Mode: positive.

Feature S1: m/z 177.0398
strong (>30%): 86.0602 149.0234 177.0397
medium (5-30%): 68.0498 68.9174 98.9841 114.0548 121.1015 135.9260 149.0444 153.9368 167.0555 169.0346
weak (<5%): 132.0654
Mass differences fit CO to 149.0444. Low-mass fragments fit 114.0548 C5H8NO2+.

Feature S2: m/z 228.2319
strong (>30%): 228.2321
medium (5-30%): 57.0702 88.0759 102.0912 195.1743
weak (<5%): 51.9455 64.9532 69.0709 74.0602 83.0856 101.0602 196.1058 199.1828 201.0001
[M+H]+ of C14H29NO; a weak lead is Tetradecanamide, CCCCCCCCCCCCCC(N)=O or something close to it. (p = 0.57).
Fragment ions: 57.0702: C4H9+; 74.0602: C3H8NO+; 83.0856: C6H11+; 88.0759: C4H10NO+; 102.0912: C5H12NO+; 228.2321: precursor
Possible structures for C14H29NO [M+H]+ (probability): Tetradecanamide, CCCCCCCCCCCCCC(N)=O 0.42; 4-decylmorpholine, CCCCCCCCCCN1CCOCC1 0.03; not listed 0.55

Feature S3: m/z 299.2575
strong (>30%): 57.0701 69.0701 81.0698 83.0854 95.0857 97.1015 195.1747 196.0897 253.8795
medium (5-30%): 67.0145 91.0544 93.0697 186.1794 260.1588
Likely formula C18H34O3 ([M+H]+, ion C18H35O3+). (p = 0.82).
Fragment ions: 57.0701: C4H9+; 69.0701: C5H9+; 81.0698: C6H9+; 83.0854: C6H11+; 91.0544: C7H7+; 93.0697: C7H9+; 95.0857: C7H11+; 97.1015: C7H13+; 195.1747: C13H23O+
Possible structures (probability): FA 18:1+1O, CCCCCCCCC1OC1CCCCCCCC(=O)O as [M+H]+ 0.23; 9,10-Dihydroxystearic acid, CCCCCCCCC(O)C(O)CCCCCCCC(=O)O as [M+H-H2O]+ 0.08; 12-Oxooctadecanoic acid, CCCCCCC(=O)CCCCCCCCCCC(=O)O as [M+H]+ 0.03; 8,9-dihydroxyoctadecanoic acid, CCCCCCCCCC(O)C(O)CCCCCCC(=O)O as [M+H-H2O]+ 0.03; not listed 0.63

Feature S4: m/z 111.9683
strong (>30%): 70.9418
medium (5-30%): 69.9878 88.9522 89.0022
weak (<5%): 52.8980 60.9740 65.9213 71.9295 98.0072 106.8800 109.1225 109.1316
Likely inorganic or metal-containing ion. (p = 0.80).

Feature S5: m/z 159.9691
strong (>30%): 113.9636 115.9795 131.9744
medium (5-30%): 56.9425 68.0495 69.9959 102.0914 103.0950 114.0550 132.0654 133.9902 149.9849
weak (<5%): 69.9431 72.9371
Likely inorganic or metal-containing ion. (p = 0.80).

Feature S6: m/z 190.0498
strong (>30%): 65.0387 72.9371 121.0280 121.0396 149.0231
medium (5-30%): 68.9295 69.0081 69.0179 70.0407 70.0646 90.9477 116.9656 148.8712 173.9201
The ion is C10H8NO3+.

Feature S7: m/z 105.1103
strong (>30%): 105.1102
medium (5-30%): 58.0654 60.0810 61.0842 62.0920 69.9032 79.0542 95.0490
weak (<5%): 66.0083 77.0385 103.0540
Not annotated.

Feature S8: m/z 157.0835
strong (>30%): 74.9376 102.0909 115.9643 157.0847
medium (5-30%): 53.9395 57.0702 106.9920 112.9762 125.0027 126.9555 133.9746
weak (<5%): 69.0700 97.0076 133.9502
Tentative composition C6H14NaO3+. The call may need more than this one scan. Some main peaks are unassigned, so the spectrum may be mixed.

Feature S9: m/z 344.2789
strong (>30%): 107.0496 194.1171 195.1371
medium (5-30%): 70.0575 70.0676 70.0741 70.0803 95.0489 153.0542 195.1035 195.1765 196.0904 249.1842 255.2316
Tentative composition C19H38NO4+. Some main peaks are unassigned, so the spectrum may be mixed.

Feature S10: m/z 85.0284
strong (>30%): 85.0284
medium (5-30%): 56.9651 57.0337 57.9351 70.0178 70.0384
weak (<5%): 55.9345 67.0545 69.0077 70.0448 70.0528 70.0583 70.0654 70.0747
Mass differences fit CO to 57.0337. Low-mass fragments fit 69.0077 C2HN2O+, 57.0337 C3H5O+.

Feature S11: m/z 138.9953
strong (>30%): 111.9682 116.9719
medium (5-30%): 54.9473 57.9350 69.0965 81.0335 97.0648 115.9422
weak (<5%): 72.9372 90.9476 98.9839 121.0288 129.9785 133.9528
Likely inorganic or metal-containing ion. (p = 0.80).

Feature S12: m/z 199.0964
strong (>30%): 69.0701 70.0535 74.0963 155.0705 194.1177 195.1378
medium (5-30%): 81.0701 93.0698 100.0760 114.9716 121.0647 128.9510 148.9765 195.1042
The ion is C10H15O4+. Some main peaks are unassigned, so the spectrum may be mixed.

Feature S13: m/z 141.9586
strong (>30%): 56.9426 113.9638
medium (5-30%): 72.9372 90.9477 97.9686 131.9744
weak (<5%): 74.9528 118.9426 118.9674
Likely inorganic or metal-containing ion. (p = 0.80).

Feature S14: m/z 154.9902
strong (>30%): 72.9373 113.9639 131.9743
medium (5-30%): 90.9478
Likely inorganic or metal-containing ion. (p = 0.80).

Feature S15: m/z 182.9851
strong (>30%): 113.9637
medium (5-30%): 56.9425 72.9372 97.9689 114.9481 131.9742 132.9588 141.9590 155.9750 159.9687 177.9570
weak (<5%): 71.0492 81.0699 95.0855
Likely inorganic or metal-containing ion. (p = 0.80).

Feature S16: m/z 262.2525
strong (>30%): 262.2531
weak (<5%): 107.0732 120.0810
Tentative composition C18H32N+. (p = 0.58).
Fragment ions: 107.0732: C7H9N+•; 120.0810: C8H10N+; 262.2531: precursor

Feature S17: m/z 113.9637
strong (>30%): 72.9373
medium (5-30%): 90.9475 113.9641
Probably not a sample metabolite as such: iron adduct ion, FeC2H4NO+. (p = 0.97).

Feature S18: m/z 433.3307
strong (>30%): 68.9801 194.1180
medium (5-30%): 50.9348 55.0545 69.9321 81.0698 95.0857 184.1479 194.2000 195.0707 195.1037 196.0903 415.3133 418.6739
Low-mass fragments fit 95.0857 C7H11+, 81.0698 C6H9+, 55.0545 C4H7+.

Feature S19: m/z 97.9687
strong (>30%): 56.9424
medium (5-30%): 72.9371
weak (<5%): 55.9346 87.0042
Likely inorganic or metal-containing ion. (p = 0.80).

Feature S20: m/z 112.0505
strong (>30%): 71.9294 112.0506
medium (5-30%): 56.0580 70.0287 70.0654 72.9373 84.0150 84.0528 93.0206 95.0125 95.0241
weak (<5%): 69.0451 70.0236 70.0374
Likely formula C4H5N3O ([M+H]+, ion C4H6N3O+).

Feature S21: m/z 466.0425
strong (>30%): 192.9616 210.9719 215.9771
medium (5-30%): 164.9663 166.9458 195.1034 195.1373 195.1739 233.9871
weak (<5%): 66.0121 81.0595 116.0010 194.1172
Likely inorganic or metal-containing ion. (p = 0.80).

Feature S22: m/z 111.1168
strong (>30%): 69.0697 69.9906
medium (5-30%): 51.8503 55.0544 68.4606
The ion is C8H15+. (p = 1.00).
Fragment ions: 55.0544: C4H7+; 69.0697: C5H9+

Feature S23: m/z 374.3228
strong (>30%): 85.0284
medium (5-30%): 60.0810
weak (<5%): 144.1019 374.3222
Low-mass fragments fit 85.0284 C4H5O2+, 60.0810 C3H10N+. Commonly read as 85.0284 (the acylcarnitine marker), though other structures fit.

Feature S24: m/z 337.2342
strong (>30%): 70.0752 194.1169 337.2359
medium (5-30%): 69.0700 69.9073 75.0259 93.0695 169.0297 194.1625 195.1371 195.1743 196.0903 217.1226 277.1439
Low-mass fragments fit 93.0695 C7H9+, 69.0700 C5H9+.

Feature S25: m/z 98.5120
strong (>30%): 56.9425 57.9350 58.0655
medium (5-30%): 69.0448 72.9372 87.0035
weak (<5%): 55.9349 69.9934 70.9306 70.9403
Not annotated.

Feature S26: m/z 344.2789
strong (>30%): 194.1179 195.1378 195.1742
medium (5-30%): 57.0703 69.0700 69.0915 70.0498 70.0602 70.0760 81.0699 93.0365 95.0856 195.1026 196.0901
Tentative composition C19H38NO4+. Some main peaks are unassigned, so the spectrum may be mixed.

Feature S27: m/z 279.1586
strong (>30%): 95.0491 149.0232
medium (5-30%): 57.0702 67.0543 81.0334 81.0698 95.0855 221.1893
Likely Dibutyl phthalate, CCCCOC(=O)c1ccccc1C(=O)OCCCC or a close isomer (C16H22O4, [M+H]+). (p = 0.83).
Fragment ions: 57.0702: C4H9+; 67.0543: C5H7+; 81.0334: C5H5O+; 81.0698: C6H9+; 95.0491: C6H7O+; 95.0855: C7H11+; 149.0232: C8H5O3+
Possible structures for C16H22O4 [M+H]+ (probability): Dibutyl phthalate, CCCCOC(=O)c1ccccc1C(=O)OCCCC 0.83; Dibutyl terephthalate, CCCCOC(=O)c1ccc(C(=O)OCCCC)cc1 0.03; Diisobutyl phthalate, CC(C)COC(=O)c1ccccc1C(=O)OCC(C)C 0.03; not listed 0.11

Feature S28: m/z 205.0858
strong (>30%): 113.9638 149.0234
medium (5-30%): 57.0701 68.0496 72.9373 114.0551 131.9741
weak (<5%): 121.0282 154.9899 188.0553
[M+H-H2O]+ of C12H14O4, probably Monobutyl phthalate, CCCCOC(=O)c1ccccc1C(=O)O. (p = 0.72).
Fragment ions: 57.0701: C4H9+ (piece *CCCC); 149.0234: C8H5O3+ (piece *C(=O)c1ccccc1C(=O)O)
Possible structures for C12H14O4 [M+H-H2O]+ (probability): Monobutyl phthalate, CCCCOC(=O)c1ccccc1C(=O)O 0.72; not listed 0.28

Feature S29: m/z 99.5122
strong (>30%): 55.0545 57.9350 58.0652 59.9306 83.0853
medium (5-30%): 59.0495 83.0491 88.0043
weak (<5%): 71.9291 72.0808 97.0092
No annotation.
